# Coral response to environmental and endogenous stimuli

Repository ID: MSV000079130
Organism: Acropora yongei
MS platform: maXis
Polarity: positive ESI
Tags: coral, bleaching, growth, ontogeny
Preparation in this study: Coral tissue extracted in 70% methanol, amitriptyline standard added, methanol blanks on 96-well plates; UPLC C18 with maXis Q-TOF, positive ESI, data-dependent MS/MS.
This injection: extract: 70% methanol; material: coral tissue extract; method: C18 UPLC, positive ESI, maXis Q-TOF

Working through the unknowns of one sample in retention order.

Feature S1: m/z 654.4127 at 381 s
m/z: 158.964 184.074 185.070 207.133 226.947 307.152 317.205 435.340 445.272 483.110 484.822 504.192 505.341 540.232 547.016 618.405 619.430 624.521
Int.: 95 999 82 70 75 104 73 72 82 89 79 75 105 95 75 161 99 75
assignment: - - - - - [C17H23O5+] - - [C23H42O6P+] - - - [C30H50O4P+] - - - - -
What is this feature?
Ion formula probably C35H61NO8P+.

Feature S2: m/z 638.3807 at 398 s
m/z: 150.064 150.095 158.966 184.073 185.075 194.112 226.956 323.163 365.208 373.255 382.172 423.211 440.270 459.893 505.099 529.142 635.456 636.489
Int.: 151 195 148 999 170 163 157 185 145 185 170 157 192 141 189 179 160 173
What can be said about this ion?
Ion formula probably C34H57NO8P+.

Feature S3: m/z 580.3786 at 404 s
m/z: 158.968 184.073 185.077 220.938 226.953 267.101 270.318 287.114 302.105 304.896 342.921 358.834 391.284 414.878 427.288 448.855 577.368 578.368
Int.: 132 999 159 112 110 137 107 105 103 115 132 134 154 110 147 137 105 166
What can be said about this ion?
Ion formula probably C32H55NO6P+. A better scan would help confirm this.

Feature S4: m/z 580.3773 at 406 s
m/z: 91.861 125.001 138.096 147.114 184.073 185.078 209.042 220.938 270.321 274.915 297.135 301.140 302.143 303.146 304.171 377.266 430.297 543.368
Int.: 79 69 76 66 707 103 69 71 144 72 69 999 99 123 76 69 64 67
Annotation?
Ion formula probably C32H55NO6P+. A better scan would help confirm this. Some main peaks are unassigned, so the spectrum may be mixed.

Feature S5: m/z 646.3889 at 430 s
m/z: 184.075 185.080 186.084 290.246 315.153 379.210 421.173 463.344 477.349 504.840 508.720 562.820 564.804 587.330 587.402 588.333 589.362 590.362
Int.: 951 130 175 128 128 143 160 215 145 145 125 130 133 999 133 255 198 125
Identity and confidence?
Ion formula probably C34H58NNaO7P+. Another ion of the same compound would help confirm this.

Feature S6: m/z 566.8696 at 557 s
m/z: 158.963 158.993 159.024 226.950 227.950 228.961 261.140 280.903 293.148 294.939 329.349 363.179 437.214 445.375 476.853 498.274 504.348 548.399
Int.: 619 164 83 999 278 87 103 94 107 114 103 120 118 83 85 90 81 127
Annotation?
Reads as inorganic or metal-containing ion. A better scan would help confirm this.

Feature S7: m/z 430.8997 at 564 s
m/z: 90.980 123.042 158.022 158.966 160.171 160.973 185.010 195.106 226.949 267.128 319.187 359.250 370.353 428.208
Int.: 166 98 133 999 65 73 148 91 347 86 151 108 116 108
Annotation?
Reads as inorganic or metal-containing ion.

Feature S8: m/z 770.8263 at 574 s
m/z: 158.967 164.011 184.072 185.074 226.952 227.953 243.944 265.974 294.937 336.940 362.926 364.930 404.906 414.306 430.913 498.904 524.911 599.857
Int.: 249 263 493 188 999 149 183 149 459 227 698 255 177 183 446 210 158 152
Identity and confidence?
Likely salt cluster ion: C8H13O23S2Na10+. A better scan would help confirm this.

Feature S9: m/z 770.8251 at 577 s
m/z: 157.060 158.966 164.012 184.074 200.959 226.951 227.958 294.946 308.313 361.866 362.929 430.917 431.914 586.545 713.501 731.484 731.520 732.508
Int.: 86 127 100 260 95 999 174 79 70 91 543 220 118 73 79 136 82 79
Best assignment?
Likely salt cluster ion: C8H13O23S2Na10+. A better scan would help confirm this.

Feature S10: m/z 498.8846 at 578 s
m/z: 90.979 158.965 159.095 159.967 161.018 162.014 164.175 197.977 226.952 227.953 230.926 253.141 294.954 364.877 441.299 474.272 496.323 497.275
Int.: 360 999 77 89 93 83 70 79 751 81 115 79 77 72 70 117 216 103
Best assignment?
Reads as inorganic or metal-containing ion. A better scan would help confirm this.

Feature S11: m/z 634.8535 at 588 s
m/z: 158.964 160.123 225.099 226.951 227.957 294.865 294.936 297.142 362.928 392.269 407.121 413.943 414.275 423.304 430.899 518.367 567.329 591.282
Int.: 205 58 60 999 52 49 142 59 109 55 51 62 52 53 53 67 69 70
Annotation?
Reads as inorganic or metal-containing ion. A better scan would help confirm this.

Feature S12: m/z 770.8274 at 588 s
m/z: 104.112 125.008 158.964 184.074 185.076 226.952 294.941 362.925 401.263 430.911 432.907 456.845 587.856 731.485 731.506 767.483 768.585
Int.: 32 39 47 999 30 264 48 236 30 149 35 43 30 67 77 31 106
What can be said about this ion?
Likely salt cluster ion: C8H13O23S2Na10+. A better scan would help confirm this.

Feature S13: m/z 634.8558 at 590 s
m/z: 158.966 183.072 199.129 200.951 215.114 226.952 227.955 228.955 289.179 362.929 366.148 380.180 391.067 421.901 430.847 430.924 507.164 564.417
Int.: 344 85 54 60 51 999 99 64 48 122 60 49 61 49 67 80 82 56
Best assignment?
Reads as inorganic or metal-containing ion. A better scan would help confirm this.

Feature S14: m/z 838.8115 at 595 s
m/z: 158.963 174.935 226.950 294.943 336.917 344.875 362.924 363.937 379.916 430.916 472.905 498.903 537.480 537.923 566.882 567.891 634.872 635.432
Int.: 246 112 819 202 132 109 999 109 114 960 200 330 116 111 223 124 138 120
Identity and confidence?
Likely salt cluster ion: C9H11N2O25Na11K+.

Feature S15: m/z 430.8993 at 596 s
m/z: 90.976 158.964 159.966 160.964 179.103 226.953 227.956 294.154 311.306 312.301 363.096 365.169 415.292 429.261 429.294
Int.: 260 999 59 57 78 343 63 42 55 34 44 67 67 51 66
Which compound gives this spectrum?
Reads as inorganic or metal-containing ion.

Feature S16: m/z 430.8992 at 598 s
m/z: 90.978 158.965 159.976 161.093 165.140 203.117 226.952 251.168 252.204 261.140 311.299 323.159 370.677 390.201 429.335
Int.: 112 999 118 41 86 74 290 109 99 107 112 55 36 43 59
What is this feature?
Reads as inorganic or metal-containing ion.

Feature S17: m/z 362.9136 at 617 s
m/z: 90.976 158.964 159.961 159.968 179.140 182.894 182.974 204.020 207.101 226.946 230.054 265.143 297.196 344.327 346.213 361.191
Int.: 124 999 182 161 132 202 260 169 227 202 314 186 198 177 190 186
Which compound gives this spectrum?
Reads as inorganic or metal-containing ion. A better scan would help confirm this.

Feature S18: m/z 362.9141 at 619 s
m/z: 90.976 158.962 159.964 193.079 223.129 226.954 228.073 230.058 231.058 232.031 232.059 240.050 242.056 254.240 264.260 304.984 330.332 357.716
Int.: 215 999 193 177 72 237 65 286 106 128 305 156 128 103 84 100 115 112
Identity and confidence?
Reads as inorganic or metal-containing ion. A better scan would help confirm this.

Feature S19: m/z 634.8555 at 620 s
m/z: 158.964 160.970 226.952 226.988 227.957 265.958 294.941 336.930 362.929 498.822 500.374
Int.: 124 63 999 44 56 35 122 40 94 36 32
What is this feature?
Reads as inorganic or metal-containing ion.

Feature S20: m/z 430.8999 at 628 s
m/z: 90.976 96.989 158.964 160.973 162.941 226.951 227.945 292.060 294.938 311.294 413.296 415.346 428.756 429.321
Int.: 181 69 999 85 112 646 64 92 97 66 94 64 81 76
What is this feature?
Reads as inorganic or metal-containing ion.

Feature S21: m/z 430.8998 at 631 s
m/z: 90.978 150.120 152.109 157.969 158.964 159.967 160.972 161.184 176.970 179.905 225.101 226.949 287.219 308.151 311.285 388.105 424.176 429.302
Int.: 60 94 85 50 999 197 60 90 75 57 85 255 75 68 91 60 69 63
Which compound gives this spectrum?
Reads as inorganic or metal-containing ion.

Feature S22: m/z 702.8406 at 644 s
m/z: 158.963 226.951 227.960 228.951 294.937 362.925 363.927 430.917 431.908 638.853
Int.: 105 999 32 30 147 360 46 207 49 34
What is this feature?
Likely salt cluster ion: C7H9N2O21Na9K+.

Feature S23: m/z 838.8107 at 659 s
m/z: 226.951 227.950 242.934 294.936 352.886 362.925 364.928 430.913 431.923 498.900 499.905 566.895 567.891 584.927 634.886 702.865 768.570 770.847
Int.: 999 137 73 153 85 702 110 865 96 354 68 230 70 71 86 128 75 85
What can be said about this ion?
Likely salt cluster ion: C9H11N2O25Na11K+.

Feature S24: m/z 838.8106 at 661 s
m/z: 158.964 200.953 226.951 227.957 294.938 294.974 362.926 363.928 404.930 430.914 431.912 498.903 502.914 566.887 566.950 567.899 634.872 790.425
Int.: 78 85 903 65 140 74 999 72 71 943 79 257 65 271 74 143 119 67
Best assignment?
Likely salt cluster ion: C9H11N2O25Na11K+.

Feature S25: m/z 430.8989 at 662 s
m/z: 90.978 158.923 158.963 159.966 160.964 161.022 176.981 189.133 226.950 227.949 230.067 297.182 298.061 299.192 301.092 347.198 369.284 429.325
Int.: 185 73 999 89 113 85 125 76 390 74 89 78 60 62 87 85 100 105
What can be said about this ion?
Reads as inorganic or metal-containing ion.
